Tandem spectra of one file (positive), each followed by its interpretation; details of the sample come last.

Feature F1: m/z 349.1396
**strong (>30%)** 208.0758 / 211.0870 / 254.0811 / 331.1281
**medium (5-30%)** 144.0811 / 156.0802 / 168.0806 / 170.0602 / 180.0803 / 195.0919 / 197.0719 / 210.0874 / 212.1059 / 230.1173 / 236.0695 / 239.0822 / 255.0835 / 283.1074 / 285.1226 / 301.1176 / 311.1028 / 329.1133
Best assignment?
Likely formula C17H20N2O6 ([M+H]+, ion C17H21N2O6+). Estimated probability 0.73. It comes off at 3.1 min.
Peaks:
  144.0811 C10H10N+
  156.0802 C11H10N+
  168.0806 C12H10N+
  170.0602 C11H8NO+
  180.0803 C13H10N+
  195.0919 C13H11N2+
  197.0719 C12H9N2O+
  208.0758 C14H10NO+
  211.0870 C13H11N2O+
  230.1173 C14H16NO2+
  239.0822 C14H11N2O2+
  254.0811 C15H12NO3+ loss of C2H9NO3
  283.1074 C16H15N2O3+ loss of CH6O3
  285.1226 C16H17N2O3+ loss of CH2O2 + H2O
  301.1176 C16H17N2O4+ loss of CH4O2
  331.1281 C17H19N2O5+ loss of H2O

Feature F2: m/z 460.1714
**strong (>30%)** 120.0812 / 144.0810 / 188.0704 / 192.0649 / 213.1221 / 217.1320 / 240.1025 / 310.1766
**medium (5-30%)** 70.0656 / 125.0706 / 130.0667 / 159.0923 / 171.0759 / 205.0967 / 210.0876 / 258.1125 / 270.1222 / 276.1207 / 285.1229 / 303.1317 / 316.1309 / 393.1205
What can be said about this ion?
Small ions: 171.0759 C7H11N2O3+, 159.0923 C10H11N2+, 144.0810 C10H10N+, 125.0706 C6H9N2O+, 120.0812 C8H10N+, 70.0656 C4H8N+. Commonly read as 159.0923 (tryptophan immonium), 120.0812 (phenylalanine immonium), 70.0656 (proline immonium), though other structures fit. It comes off at 3.2 min.

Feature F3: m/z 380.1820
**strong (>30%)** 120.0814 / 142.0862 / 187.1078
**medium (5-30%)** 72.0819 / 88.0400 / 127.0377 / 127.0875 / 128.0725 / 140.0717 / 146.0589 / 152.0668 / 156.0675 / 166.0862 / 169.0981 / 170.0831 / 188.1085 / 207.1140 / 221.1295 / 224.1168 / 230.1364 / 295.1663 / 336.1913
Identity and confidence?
[M+H]+ of C18H25N3O6; a weak lead is Asp-Val-Phe, CC(C)C(NC(=O)C(N)CC(=O)O)C(=O)NC(Cc1ccccc1)C(=O)O or something close to it. Likely class: Polypeptides. This scan alone may not settle the call. Estimated probability 0.66. It comes off at 3.2 min.
Peaks:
  88.0400 C3H6NO2+
  120.0814 C8H10N+
  127.0875 C6H11N2O+
  140.0717 C7H10NO2+
  142.0862 C7H12NO2+
  152.0668 C3H10N3O4+
  166.0862 C9H12NO2+
  169.0981 C8H13N2O2+
  187.1078 C8H15N2O3+
  221.1295 C12H17N2O2+
  295.1663 C15H23N2O4+ loss of C3H3NO2
  336.1913 C17H26N3O4+ loss of CO2
Structure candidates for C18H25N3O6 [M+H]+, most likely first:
  Asp-Val-Phe, CC(C)C(NC(=O)C(N)CC(=O)O)C(=O)NC(Cc1ccccc1)C(=O)O (0.66)
  other (0.34)

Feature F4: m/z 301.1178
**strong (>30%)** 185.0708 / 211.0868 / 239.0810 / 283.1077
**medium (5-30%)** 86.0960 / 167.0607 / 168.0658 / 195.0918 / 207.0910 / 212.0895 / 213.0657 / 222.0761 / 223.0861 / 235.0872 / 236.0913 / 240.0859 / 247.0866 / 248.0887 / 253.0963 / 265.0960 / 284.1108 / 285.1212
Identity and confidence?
[M+H]+ of C16H16N2O4; best candidate, uncertain: 3,4,5-trihydroxy-1-(9H-pyrido[3,4-b]indol-1-yl)pentan-1-one, O=C(CC(O)C(O)CO)c1nccc2c1[nH]c1ccccc12. Likely class: Harmala alkaloids. Estimated probability 0.53. It comes off at 3.3 min.
Peaks:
  167.0607 C11H7N2+
  185.0708 C11H9N2O+
  195.0918 C13H11N2+
  207.0910 C14H11N2+ loss of C2H6O4
  211.0868 C13H11N2O+ loss of C3H6O3
  213.0657 C12H9N2O2+ loss of C4H8O2
  222.0761 C11H12NO4+ loss of C5H5N
  223.0861 C14H11N2O+ loss of C2H6O3
  235.0872 C15H11N2O+ loss of CH6O3
  236.0913 C12H14NO4+ loss of C4H3N
  239.0810 C14H11N2O2+ loss of C2H6O2
  247.0866 C16H11N2O+ loss of 3 H2O
  283.1077 C16H15N2O3+ loss of H2O
Structure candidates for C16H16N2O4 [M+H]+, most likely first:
  3,4,5-trihydroxy-1-(9H-pyrido[3,4-b]indol-1-yl)pentan-1-one, O=C(CC(O)C(O)CO)c1nccc2c1[nH]c1ccccc12 (0.53)
  other (0.47)

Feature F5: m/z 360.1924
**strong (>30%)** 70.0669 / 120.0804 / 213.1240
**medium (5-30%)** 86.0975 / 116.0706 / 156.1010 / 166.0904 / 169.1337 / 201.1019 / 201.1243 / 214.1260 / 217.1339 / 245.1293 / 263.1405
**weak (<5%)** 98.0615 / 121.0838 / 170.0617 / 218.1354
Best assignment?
[M+H]+ of C19H25N3O4; probably Phe-Pro-Pro, NC(Cc1ccccc1)C(=O)N1CCCC1C(=O)N1CCCC1C(=O)O or a near isomer. Likely class: Polypeptides. Estimated probability 0.72. It comes off at 3.3 min.
Peaks:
  116.0706 C5H10NO2+
  120.0804 C8H10N+
  169.1337 C9H17N2O+
  201.1019 C12H13N2O+
  201.1243 C9H17N2O3+
  213.1240 C10H17N2O3+
  217.1339 C13H17N2O+
  245.1293 C14H17N2O2+
Structure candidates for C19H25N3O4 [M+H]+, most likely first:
  Phe-Pro-Pro, NC(Cc1ccccc1)C(=O)N1CCCC1C(=O)N1CCCC1C(=O)O (0.72)
  other (0.28)

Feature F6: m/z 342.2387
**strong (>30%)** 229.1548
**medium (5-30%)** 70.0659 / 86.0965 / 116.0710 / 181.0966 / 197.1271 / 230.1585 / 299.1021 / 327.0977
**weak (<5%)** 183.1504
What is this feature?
[M+H]+ of C17H31N3O4; probably diprotin A, CCC(C)C(N)C(=O)N1CCCC1C(=O)NC(C(=O)O)C(C)CC or a near isomer. Likely class: Carboxylic acids and derivatives. Estimated probability 0.87. It comes off at 3.4 min.
Peaks:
  70.0659 C4H8N+
  86.0965 C5H12N+
  116.0710 C5H10NO2+
  181.0966 C9H13N2O2+
  229.1548 C11H21N2O3+
Structure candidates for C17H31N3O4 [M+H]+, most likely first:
  diprotin A, CCC(C)C(N)C(=O)N1CCCC1C(=O)NC(C(=O)O)C(C)CC (0.20)
  Leu-Pro-Ile, CCC(C)C(NC(=O)C1CCCN1C(=O)C(N)CC(C)C)C(=O)O (0.05)
  Ile-Pro-Leu, CCC(C)C(N)C(=O)N1CCCC1C(=O)NC(CC(C)C)C(=O)O (0.05)
  other (0.70)

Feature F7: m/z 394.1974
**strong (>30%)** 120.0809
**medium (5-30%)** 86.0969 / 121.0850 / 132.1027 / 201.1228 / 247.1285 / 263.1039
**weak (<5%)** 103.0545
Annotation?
[M+H]+ of C19H27N3O6; a weak lead is Phe-Leu-Asp, CC(C)CC(NC(=O)C(N)Cc1ccccc1)C(=O)NC(CC(=O)O)C(=O)O or something close to it. Likely class: Carboxylic acids and derivatives. Estimated probability 0.52. It comes off at 3.4 min.
Peaks:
  86.0969 C5H12N+
  103.0545 C8H7+
  120.0809 C8H10N+
  132.1027 C6H14NO2+
  201.1228 C9H17N2O3+
  247.1285 C10H19N2O5+

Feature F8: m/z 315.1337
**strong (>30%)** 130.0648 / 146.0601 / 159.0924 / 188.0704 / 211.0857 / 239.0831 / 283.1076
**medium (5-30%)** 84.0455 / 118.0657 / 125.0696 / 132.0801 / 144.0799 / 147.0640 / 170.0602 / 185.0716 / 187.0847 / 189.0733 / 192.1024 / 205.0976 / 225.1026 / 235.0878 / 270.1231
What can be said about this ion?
Ion formula probably C17H19N2O4+. Estimated probability 0.66. It comes off at 3.4 min.
Peaks:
  118.0657 C8H8N+
  130.0648 C9H8N+
  132.0801 C9H10N+
  144.0799 C10H10N+
  146.0601 C9H8NO+
  159.0924 C10H11N2+
  170.0602 C11H8NO+
  185.0716 C11H9N2O+
  188.0704 C11H10NO2+
  192.1024 C11H14NO2+
  205.0976 C11H13N2O2+
  211.0857 C13H11N2O+
  225.1026 C14H13N2O+ loss of C3H6O3
  283.1076 C16H15N2O3+ loss of CH4O

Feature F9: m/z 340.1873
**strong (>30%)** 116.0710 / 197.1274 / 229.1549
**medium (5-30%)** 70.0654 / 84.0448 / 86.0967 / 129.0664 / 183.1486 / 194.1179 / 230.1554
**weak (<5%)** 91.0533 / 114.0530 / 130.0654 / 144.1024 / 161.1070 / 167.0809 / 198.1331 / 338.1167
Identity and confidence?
Likely formula C16H25N3O5 ([M+H]+, ion C16H26N3O5+). Estimated probability 0.82. It comes off at 3.4 min.
Peaks:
  70.0654 C4H8N+
  84.0448 C4H6NO+
  86.0967 C5H12N+
  91.0533 C7H7+
  116.0710 C5H10NO2+
  129.0664 C5H9N2O2+
  130.0654 C9H8N+
  144.1024 C7H14NO2+
  161.1070 C10H13N2+
  167.0809 C8H11N2O2+
  183.1486 C10H19N2O+
  194.1179 C11H16NO2+
  229.1549 C11H21N2O3+
Structure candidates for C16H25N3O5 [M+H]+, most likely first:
  CCC(C)C(NC(=O)C1CCC(=O)N1)C(=O)N1CCCC1C(=O)O (0.06)
  CC(C)CC(NC(=O)C1CCC(=O)N1)C(=O)N1CCCC1C(=O)O (0.05)
  other (0.89)

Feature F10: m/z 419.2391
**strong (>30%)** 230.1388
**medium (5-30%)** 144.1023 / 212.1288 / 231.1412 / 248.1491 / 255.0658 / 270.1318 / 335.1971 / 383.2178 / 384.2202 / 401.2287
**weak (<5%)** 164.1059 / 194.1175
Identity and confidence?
Likely formula C19H34N2O8 ([M+H]+, ion C19H35N2O8+). Likely class: Carboxylic acids and derivatives. Estimated probability 0.80. It comes off at 3.5 min.
Peaks:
  144.1023 C7H14NO2+
  194.1175 C11H16NO2+
  212.1288 C11H18NO3+
  230.1388 C11H20NO4+
  248.1491 C11H22NO5+
  335.1971 C18H27N2O4+ loss of CH8O4
  383.2178 C19H31N2O6+ loss of 2 H2O
  401.2287 C19H33N2O7+ loss of H2O

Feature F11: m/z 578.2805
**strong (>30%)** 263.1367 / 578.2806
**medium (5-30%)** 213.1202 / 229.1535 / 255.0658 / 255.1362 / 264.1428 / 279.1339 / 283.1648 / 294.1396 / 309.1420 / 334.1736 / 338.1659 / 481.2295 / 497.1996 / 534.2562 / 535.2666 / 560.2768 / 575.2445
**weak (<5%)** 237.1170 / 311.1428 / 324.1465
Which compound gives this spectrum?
Likely formula C25H41N5O9 ([M+Na]+, ion C25H41N5NaO9+). This scan alone may not settle the call. Estimated probability 0.86. It comes off at 3.5 min.
Peaks:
  255.1362 C15H20NaO2+
  263.1367 C12H20N2NaO3+
  279.1339 C14H19N2O4+
  283.1648 C14H23N2O4+
  309.1420 C13H22N2NaO5+
  334.1736 C15H25N3NaO4+
  338.1659 C9H25N5NaO7+
  481.2295 C22H33N4O8+ loss of C3H8NNaO
  578.2806 precursor

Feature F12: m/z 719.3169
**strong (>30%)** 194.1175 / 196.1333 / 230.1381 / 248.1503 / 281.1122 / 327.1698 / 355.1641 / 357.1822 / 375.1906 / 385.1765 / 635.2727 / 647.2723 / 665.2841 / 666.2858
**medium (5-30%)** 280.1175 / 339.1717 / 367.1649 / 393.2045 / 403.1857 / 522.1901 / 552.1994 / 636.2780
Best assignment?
Ranked ion formulas (unconfirmed): C40H51N2O6S2+, score 0.73. The first would be C40H50N2O6S2 as [M+H]+. Assuming C40H51N2O6S2+: main product ions: 403.1857 C21H27N2O6+, 375.1906 C20H27N2O5+, 367.1649 C21H23N2O4+, 357.1822 C20H25N2O4+, 327.1698 C19H23N2O3+, 280.1175 C14H18NO5+, 230.1381 C11H20NO4+, 196.1333 C11H18NO2+, 194.1175 C11H16NO2+. It comes off at 3.5 min.

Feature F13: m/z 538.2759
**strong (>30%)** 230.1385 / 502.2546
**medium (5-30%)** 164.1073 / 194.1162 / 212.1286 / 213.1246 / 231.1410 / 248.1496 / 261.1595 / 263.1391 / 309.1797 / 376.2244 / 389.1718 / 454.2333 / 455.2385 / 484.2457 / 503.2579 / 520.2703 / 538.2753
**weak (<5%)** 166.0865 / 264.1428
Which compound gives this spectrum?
Likely formula C26H39N3O9 ([M+H]+, ion C26H40N3O9+). Likely class: Carboxylic acids and derivatives. This scan alone may not settle the call. Estimated probability 0.89. It comes off at 3.5 min.
Peaks:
  164.1073 C10H14NO+
  166.0865 C9H12NO2+
  212.1286 C11H18NO3+
  230.1385 C11H20NO4+
  248.1496 C11H22NO5+
  261.1595 C15H21N2O2+
  263.1391 C14H19N2O3+
  389.1718 C20H25N2O6+
  454.2333 C25H32N3O5+ loss of CH8O4
  484.2457 C26H34N3O6+ loss of 3 H2O
  502.2546 C26H36N3O7+ loss of 2 H2O
  538.2753 precursor

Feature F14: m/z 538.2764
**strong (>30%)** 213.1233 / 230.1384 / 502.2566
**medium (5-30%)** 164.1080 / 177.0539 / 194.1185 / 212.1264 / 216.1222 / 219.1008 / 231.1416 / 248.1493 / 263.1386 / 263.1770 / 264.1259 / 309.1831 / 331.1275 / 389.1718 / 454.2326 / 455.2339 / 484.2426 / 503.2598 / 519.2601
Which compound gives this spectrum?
Likely formula C26H39N3O9 ([M+H]+, ion C26H40N3O9+). Likely class: Carboxylic acids and derivatives. This scan alone may not settle the call. Estimated probability 0.92. It comes off at 3.6 min.
Peaks:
  164.1080 C10H14NO+
  177.0539 C10H9O3+
  194.1185 C11H16NO2+
  213.1233 C10H17N2O3+
  216.1222 C10H18NO4+
  230.1384 C11H20NO4+
  248.1493 C11H22NO5+
  263.1386 C14H19N2O3+
  309.1831 C19H23N3O+•
  389.1718 C20H25N2O6+
  454.2326 C25H32N3O5+ loss of CH8O4
  502.2566 C26H36N3O7+ loss of 2 H2O

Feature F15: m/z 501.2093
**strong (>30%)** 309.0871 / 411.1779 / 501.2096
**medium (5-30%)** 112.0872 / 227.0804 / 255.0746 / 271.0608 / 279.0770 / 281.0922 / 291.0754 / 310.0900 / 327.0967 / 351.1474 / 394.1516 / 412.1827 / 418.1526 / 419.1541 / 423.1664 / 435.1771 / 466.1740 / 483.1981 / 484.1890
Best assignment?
Ranked ion formulas (unconfirmed): C23H29N6O7+, score 0.28. Losses from the precursor: H2O to 483.1981. Small ions: 112.0872 C5H10N3+. It comes off at 3.6 min.

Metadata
Source given for the study: food metagenome
Instrument: maXis
Preparation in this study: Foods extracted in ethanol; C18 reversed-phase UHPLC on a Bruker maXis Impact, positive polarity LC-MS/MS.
Sample: material: food; method: C18 RP-UHPLC, positive mode, maXis Impact; dose: 10x dilution; extract: ethanol
Dataset: FOOD Project - Plate 1
Keywords: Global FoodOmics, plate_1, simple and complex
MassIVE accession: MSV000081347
